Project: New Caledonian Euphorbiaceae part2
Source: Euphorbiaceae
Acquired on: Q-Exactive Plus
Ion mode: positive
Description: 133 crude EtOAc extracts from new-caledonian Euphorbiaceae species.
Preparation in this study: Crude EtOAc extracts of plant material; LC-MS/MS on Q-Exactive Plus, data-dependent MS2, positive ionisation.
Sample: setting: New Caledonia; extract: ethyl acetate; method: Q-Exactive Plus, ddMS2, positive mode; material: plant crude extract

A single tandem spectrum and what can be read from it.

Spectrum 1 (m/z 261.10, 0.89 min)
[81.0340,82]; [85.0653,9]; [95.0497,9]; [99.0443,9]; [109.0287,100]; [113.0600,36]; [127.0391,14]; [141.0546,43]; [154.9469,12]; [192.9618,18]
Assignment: Low-mass fragments fit 141.0546 C7H9O3+, 127.0391 C6H7O3+, 113.0600 C6H9O2+, 109.0287 C6H5O2+, 99.0443 C5H7O2+, 95.0497 C6H7O+, 85.0653 C5H9O+, 81.0340 C5H5O+.
